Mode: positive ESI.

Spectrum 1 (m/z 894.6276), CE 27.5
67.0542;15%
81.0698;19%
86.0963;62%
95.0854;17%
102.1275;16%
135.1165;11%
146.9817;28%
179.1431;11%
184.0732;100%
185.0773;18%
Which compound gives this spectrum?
Fragments with one fitting formula: 135.1165 C10H15+, 102.1275 C6H16N+, 95.0854 C7H11+, 86.0963 C5H12N+, 81.0698 C6H9+, 67.0542 C5H7+. Formula: undetermined. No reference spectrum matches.

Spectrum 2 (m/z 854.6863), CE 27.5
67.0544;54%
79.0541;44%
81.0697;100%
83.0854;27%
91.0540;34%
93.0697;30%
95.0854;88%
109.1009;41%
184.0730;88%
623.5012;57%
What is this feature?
Fragments with one fitting formula: 109.1009 C8H13+, 95.0854 C7H11+, 93.0697 C7H9+, 91.0540 C7H7+, 83.0854 C6H11+, 81.0697 C6H9+, 79.0541 C6H7+, 67.0544 C5H7+. Commonly read as 91.0540 (benzyl or tropylium), though other structures fit. Formula: undetermined. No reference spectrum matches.

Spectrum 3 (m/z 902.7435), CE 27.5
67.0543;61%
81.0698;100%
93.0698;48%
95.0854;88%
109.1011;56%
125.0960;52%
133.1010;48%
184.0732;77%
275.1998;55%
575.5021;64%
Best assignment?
Fragments with one fitting formula: 133.1010 C10H13+, 125.0960 C8H13O+, 109.1011 C8H13+, 95.0854 C7H11+, 93.0698 C7H9+, 81.0698 C6H9+, 67.0543 C5H7+. Formula: undetermined. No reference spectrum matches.

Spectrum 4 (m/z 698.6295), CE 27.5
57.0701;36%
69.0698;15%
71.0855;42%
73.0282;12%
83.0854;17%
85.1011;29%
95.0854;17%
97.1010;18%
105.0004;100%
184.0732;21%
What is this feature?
Fragments with one fitting formula: 97.1010 C7H13+, 95.0854 C7H11+, 85.1011 C6H13+, 83.0854 C6H11+, 73.0282 C3H5O2+, 71.0855 C5H11+, 69.0698 C5H9+, 57.0701 C4H9+. Formula: undetermined. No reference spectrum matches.

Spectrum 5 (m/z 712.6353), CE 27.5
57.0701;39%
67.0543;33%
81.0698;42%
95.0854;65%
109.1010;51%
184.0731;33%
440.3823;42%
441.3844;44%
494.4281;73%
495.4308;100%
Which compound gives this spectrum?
Fragments with one fitting formula: 109.1010 C8H13+, 95.0854 C7H11+, 81.0698 C6H9+, 67.0543 C5H7+, 57.0701 C4H9+. Formula: undetermined. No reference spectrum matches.

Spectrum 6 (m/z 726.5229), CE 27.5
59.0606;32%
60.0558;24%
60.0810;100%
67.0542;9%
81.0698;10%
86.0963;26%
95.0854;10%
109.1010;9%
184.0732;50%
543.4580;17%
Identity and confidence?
Fragments with one fitting formula: 109.1010 C8H13+, 95.0854 C7H11+, 86.0963 C5H12N+, 81.0698 C6H9+, 67.0542 C5H7+, 60.0810 C3H10N+, 59.0606 C2H7N2+. Formula: undetermined. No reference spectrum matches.

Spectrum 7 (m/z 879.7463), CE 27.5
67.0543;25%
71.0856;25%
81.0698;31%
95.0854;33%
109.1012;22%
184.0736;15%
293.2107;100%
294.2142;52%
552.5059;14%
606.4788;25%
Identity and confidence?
Fragments with one fitting formula: 109.1012 C8H13+, 95.0854 C7H11+, 81.0698 C6H9+, 71.0856 C5H11+, 67.0543 C5H7+. Formula: undetermined. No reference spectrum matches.

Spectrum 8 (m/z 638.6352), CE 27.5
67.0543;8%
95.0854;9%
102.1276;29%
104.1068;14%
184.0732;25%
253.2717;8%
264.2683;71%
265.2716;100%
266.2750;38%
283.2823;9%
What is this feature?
The ion is C41H82NO3+. What was isolated is the M+2 isotope of that ion.

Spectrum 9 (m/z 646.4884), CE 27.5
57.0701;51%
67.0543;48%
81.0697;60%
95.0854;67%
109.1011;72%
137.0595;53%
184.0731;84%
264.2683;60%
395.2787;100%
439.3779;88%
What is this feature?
Fragments with one fitting formula: 137.0595 C8H9O2+, 109.1011 C8H13+, 95.0854 C7H11+, 81.0697 C6H9+, 67.0543 C5H7+, 57.0701 C4H9+. Formula: undetermined. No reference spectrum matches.

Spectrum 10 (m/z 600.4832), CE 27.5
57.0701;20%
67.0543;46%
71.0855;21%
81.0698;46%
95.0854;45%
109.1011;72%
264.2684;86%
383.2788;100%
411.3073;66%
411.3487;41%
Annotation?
Fragments with one fitting formula: 109.1011 C8H13+, 95.0854 C7H11+, 81.0698 C6H9+, 71.0855 C5H11+, 67.0543 C5H7+, 57.0701 C4H9+. Formula candidates: C34H66NO7+ 0.41. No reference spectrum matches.

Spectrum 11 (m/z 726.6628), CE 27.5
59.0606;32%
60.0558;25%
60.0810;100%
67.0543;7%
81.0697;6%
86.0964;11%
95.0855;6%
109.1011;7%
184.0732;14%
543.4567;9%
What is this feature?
Fragments with one fitting formula: 109.1011 C8H13+, 95.0855 C7H11+, 86.0964 C5H12N+, 81.0697 C6H9+, 67.0543 C5H7+, 60.0810 C3H10N+, 59.0606 C2H7N2+. Formula: undetermined. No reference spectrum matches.

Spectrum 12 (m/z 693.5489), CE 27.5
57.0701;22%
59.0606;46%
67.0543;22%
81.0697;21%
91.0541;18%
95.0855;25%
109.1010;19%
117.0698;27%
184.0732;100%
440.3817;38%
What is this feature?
Fragments with one fitting formula: 117.0698 C9H9+, 109.1010 C8H13+, 95.0855 C7H11+, 91.0541 C7H7+, 81.0697 C6H9+, 67.0543 C5H7+, 59.0606 C2H7N2+, 57.0701 C4H9+. Commonly read as 91.0541 (benzyl or tropylium), though other structures fit. Formula: undetermined. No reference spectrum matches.

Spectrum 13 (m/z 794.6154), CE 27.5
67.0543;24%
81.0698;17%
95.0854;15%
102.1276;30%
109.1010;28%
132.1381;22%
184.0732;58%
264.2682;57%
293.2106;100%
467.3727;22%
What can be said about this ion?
Fragments with one fitting formula: 132.1381 C7H18NO+, 109.1010 C8H13+, 102.1276 C6H16N+, 95.0854 C7H11+, 81.0698 C6H9+, 67.0543 C5H7+. Formula: undetermined. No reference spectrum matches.

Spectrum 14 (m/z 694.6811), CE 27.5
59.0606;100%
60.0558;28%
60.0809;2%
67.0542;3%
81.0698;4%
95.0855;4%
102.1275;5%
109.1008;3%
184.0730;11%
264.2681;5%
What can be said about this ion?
Formula candidates: C43H88N3O3+ 0.81. The first would be C43H87N3O3 as [M+H]+. Assuming C43H88N3O3+: peaks explained: 264.2681 C18H34N+, 102.1275 C6H16N+, 59.0606 C2H7N2+. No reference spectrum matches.

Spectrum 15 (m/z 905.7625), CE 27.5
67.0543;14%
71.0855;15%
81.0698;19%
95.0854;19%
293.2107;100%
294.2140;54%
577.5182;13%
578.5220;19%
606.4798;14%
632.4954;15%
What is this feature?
Fragments with one fitting formula: 95.0854 C7H11+, 81.0698 C6H9+, 71.0855 C5H11+, 67.0543 C5H7+. Formula: undetermined. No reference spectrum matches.
